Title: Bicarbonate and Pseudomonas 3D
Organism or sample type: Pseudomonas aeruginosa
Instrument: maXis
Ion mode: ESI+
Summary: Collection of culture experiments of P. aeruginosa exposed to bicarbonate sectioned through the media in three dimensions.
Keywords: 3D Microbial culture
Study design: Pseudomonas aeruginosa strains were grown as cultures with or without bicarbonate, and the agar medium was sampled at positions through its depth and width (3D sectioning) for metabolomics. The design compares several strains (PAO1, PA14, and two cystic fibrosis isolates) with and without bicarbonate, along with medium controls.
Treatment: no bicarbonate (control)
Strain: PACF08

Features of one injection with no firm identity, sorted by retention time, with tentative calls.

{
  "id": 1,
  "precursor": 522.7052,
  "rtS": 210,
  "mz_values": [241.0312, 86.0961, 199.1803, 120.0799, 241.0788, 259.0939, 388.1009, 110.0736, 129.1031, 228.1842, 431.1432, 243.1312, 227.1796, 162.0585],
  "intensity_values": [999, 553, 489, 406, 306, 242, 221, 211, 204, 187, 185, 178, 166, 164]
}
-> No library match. Formula: undetermined. Small ions: 129.1031 C6H13N2O+, 86.0961 C5H12N+.

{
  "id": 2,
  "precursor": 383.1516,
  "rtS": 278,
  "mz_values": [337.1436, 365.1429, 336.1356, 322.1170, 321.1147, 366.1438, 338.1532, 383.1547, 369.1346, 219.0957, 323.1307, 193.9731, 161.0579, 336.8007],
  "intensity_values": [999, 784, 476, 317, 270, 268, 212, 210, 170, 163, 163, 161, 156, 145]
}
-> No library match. Formula: undetermined. Mass differences fit CH2O2 to 337.1436, C2H4O2 to 323.1307.

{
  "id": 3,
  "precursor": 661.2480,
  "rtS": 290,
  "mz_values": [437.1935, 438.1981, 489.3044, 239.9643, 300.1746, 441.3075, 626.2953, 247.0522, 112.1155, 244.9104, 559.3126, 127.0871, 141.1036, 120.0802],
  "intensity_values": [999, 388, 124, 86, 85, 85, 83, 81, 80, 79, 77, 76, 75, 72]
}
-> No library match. Formula: undetermined. Small ions: 127.0871 C6H11N2O+, 120.0802 C8H10N+.
